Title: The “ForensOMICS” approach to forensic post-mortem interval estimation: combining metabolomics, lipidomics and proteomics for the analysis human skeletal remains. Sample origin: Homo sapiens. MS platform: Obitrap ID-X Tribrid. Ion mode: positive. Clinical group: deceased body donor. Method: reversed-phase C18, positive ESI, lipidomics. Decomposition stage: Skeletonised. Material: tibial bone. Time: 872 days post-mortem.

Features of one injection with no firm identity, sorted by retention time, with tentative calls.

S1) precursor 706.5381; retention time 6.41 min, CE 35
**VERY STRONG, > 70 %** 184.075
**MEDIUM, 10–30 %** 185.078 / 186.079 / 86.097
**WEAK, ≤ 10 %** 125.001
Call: Probably PC 30:0, C38H76NO8P, as [M+H]+. This scan alone may not settle the call. The spectrum may be mixed.
Peak assignments: 184.075: C12H10NO+; 125.001: C2H6O4P+; 86.097: C5H12N+

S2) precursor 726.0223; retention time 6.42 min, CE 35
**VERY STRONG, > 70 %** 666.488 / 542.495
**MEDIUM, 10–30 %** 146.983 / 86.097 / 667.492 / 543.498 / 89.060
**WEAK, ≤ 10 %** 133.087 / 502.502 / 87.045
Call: Fragments with one fitting formula: 89.060 C4H9O2+, 86.097 C5H12N+. The spectrum may be mixed.

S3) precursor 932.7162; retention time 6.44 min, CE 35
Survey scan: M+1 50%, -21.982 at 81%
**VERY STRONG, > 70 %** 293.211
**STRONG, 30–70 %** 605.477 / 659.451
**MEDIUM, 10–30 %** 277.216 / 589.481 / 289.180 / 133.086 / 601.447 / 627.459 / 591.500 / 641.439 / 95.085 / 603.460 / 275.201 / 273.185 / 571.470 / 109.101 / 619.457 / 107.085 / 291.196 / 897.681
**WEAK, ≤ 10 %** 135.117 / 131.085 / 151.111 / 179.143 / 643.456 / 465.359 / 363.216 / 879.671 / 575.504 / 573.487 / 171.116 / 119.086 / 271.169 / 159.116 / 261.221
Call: Fragments with one fitting formula: 171.116 C13H15+, 159.116 C12H15+, 131.085 C10H11+, 119.086 C9H11+, 109.101 C8H13+, 107.085 C8H11+, 95.085 C7H11+.

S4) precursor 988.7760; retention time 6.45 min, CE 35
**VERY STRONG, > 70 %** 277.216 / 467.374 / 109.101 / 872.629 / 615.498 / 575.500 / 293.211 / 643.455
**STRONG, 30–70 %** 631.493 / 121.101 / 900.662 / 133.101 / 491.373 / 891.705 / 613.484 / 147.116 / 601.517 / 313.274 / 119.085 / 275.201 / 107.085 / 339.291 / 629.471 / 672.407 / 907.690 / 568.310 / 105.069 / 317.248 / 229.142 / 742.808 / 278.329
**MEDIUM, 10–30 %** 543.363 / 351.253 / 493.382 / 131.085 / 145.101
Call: Fragments with one fitting formula: 147.116 C11H15+, 145.101 C11H13+, 131.085 C10H11+, 119.085 C9H11+, 109.101 C8H13+, 107.085 C8H11+, 105.069 C8H9+.

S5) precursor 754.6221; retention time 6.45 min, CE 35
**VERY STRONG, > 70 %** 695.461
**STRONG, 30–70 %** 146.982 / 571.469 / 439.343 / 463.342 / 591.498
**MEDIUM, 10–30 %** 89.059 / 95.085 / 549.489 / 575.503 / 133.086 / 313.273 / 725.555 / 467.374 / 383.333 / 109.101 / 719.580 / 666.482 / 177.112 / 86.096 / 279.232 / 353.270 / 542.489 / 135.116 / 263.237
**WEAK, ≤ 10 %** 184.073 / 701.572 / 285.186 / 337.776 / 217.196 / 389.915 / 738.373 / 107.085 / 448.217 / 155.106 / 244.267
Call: Best ion formula, uncertain: C44H84NO8+. This scan alone may not settle the call.
Peak assignments: 719.580: C44H79O7+ (loss of H2O + NH3); 701.572: C44H77O6+ (loss of 2 H2O + NH3); 591.498: C37H67O5+; 575.503: C37H67O4+; 549.489: C35H65O4+; 467.374: C28H51O5+; 439.343: C26H47O5+; 353.270: C24H35NO+•; 313.273: C19H37O3+; 285.186: C19H25O2+; 279.232: C18H31O2+; 263.237: C18H31O+; 155.106: C9H15O2+; 109.101: C8H13+; 107.085: C8H11+; 95.085: C7H11+

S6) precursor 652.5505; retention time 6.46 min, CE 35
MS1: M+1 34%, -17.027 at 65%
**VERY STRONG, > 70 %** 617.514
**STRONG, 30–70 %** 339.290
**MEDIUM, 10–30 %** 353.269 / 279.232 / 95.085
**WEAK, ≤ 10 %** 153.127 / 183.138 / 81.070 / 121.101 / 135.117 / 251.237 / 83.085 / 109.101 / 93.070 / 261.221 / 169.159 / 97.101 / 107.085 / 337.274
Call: Best ion formula, uncertain: C39H74NO6+.
Peak assignments: 617.514: C39H69O5+ (loss of H2O + NH3); 353.269: C21H37O4+; 339.290: C21H39O3+; 279.232: C18H31O2+; 251.237: C17H31O+; 183.138: C11H19O2+; 153.127: C10H17O+; 109.101: C8H13+; 95.085: C7H11+; 83.085: C6H11+; 81.070: C6H9+

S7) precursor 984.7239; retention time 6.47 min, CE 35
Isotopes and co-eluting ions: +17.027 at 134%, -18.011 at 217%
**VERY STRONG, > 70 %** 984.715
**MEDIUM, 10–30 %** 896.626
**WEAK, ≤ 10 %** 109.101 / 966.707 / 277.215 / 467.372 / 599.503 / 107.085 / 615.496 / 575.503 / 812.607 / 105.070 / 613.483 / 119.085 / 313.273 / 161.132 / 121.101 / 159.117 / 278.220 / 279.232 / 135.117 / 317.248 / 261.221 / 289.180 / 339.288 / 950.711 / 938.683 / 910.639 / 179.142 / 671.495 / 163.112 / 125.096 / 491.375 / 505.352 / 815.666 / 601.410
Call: Losses from the precursor: C2H6O to 938.683. Fragments with one fitting formula: 163.112 C11H15O+, 161.132 C12H17+, 159.117 C12H15+, 125.096 C8H13O+, 119.085 C9H11+, 109.101 C8H13+, 107.085 C8H11+, 105.070 C8H9+.

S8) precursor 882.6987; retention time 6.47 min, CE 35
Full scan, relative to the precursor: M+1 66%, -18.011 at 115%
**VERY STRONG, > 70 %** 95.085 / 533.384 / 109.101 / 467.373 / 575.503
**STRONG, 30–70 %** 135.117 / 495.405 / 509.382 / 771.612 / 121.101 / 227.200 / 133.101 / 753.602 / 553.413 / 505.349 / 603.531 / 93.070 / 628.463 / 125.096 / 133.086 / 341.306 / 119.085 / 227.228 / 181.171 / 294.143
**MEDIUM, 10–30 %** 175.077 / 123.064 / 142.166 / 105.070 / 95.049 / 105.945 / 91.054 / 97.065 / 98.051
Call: Best ion formula, uncertain: C58H92NO5+. This ion alone may not settle the call.
Peak assignments: 771.612: C51H81NO4+•; 753.602: C51H79NO3+•; 603.531: C39H71O4+; 575.503: C37H67O4+; 553.413: C35H55NO4+•; 533.384: C35H51NO3+•; 495.405: C30H55O5+; 467.373: C28H51O5+; 341.306: C24H39N+•; 227.200: C14H27O2+; 125.096: C8H13O+; 119.085: C9H11+; 109.101: C8H13+; 105.070: C8H9+; 97.065: C6H9O+; 95.085: C7H11+; 95.049: C6H7O+; 93.070: C7H9+; 91.054: C7H7+

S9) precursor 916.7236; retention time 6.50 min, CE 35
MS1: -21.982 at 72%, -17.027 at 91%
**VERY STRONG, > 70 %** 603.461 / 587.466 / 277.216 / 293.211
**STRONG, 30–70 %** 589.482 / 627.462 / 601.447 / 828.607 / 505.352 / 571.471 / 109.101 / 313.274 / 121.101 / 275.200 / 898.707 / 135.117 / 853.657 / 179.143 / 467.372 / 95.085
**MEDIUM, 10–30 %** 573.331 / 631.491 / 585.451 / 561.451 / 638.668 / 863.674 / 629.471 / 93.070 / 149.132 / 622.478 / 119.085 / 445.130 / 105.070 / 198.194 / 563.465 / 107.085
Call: Best ion formula, uncertain: C55H98NO9+.
Peak assignments: 863.674: C55H91O7+ (loss of 2 H2O + NH3); 853.657: C53H89O8+ (loss of C2H9NO); 828.607: C50H84O9+•; 631.491: C39H67O6+; 627.462: C39H63O6+; 622.478: C37H66O7+•; 603.461: C37H63O6+; 601.447: C37H61O6+; 589.482: C37H65O5+; 587.466: C37H63O5+; 585.451: C37H61O5+; 571.471: C37H63O4+; 563.465: C35H63O5+; 561.451: C35H61O5+; 505.352: C30H49O6+; 467.372: C28H51O5+; 313.274: C19H37O3+; 293.211: C18H29O3+; 277.216: C18H29O2+; 275.200: C18H27O2+; 179.143: C12H19O+; 149.132: C11H17+; 119.085: C9H11+; 109.101: C8H13+; 107.085: C8H11+; 105.070: C8H9+; 95.085: C7H11+; 93.070: C7H9+

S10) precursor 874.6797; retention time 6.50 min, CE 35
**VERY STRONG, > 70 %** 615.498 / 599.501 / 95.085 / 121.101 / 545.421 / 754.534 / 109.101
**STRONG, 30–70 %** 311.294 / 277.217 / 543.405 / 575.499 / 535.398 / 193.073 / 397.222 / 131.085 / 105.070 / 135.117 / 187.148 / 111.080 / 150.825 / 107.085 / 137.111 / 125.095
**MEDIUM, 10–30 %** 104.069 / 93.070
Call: Fragments with one fitting formula: 131.085 C10H11+, 111.080 C7H11O+, 109.101 C8H13+, 107.085 C8H11+, 105.070 C8H9+, 95.085 C7H11+, 93.070 C7H9+.

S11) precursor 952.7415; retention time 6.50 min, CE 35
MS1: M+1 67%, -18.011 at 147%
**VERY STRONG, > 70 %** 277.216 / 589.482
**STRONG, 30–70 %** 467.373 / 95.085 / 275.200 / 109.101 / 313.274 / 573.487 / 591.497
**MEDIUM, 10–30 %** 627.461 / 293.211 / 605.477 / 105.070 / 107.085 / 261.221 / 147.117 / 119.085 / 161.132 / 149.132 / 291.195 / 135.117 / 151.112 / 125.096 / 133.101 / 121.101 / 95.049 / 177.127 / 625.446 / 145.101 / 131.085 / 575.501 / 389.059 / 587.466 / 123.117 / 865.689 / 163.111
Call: Fragments with one fitting formula: 163.111 C11H15O+, 161.132 C12H17+, 151.112 C10H15O+, 149.132 C11H17+, 147.117 C11H15+, 145.101 C11H13+, 131.085 C10H11+, 125.096 C8H13O+, 123.117 C9H15+, 119.085 C9H11+, 109.101 C8H13+, 107.085 C8H11+, 105.070 C8H9+, 95.085 C7H11+, 95.049 C6H7O+.

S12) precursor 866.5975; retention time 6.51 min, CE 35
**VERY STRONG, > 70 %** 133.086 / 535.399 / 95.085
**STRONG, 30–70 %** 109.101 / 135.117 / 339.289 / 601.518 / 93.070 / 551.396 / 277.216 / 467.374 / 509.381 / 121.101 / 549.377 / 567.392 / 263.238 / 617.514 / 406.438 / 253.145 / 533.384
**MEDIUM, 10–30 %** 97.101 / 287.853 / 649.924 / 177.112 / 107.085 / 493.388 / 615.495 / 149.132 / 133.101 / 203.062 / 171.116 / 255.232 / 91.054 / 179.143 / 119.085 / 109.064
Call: Best ion formula, uncertain: C46H85NNaO12+. This ion alone may not settle the call. The spectrum may be mixed.
Peak assignments: 617.514: C39H69O5+; 535.399: C32H55O6+; 533.384: C32H53O6+; 493.388: C30H53O5+; 406.438: C28H56N+; 339.289: C21H39O3+; 277.216: C18H29O2+; 263.238: C18H31O+; 255.232: C16H31O2+; 253.145: C17H19NO+•; 179.143: C12H19O+; 171.116: C13H15+; 149.132: C11H17+; 119.085: C9H11+; 109.101: C8H13+; 109.064: C7H9O+; 107.085: C8H11+; 97.101: C7H13+; 95.085: C7H11+; 93.070: C7H9+; 91.054: C7H7+

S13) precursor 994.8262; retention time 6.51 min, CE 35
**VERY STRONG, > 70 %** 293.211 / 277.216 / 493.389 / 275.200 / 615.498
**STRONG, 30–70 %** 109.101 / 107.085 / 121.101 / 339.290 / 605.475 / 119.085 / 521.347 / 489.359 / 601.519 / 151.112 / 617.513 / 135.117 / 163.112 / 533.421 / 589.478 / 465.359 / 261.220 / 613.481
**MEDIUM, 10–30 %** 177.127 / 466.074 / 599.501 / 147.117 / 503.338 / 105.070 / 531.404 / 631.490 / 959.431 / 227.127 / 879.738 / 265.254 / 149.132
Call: Fragments with one fitting formula: 163.112 C11H15O+, 151.112 C10H15O+, 149.132 C11H17+, 147.117 C11H15+, 119.085 C9H11+, 109.101 C8H13+, 107.085 C8H11+, 105.070 C8H9+. The spectrum may be mixed.

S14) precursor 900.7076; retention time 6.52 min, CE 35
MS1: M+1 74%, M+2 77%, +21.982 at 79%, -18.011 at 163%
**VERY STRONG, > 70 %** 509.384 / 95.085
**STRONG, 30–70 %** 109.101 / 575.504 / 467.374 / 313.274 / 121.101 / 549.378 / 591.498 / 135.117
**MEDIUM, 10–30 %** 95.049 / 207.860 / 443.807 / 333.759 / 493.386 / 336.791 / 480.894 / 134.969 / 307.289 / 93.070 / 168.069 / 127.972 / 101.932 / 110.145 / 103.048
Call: Best ion formula, uncertain: C58H94NO6+.
Peak assignments: 591.498: C37H67O5+; 575.504: C37H67O4+; 549.378: C35H51NO4+•; 509.384: C30H53O6+; 493.386: C30H53O5+; 467.374: C28H51O5+; 313.274: C19H37O3+; 109.101: C8H13+; 95.085: C7H11+; 95.049: C6H7O+; 93.070: C7H9+

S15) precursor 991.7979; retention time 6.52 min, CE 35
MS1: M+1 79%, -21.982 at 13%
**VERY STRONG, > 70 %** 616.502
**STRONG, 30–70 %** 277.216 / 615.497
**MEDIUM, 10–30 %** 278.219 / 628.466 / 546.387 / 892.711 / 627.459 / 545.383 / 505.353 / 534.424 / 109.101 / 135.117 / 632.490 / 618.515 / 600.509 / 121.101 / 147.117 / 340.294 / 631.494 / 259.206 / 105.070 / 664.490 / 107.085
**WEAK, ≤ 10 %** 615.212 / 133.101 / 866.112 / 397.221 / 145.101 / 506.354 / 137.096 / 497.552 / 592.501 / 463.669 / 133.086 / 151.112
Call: Fragments with one fitting formula: 151.112 C10H15O+, 147.117 C11H15+, 145.101 C11H13+, 109.101 C8H13+, 107.085 C8H11+, 105.070 C8H9+.

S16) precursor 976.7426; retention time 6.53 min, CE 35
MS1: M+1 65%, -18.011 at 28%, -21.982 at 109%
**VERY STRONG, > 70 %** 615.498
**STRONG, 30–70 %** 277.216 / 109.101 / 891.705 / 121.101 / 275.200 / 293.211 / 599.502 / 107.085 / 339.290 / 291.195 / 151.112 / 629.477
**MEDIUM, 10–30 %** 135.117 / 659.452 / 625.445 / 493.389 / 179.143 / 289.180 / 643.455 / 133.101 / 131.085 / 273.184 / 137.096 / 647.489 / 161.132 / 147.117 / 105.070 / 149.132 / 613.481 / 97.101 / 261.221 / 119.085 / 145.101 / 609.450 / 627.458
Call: Fragments with one fitting formula: 161.132 C12H17+, 151.112 C10H15O+, 149.132 C11H17+, 147.117 C11H15+, 145.101 C11H13+, 137.096 C9H13O+, 131.085 C10H11+, 119.085 C9H11+, 109.101 C8H13+, 107.085 C8H11+, 105.070 C8H9+, 97.101 C7H13+.
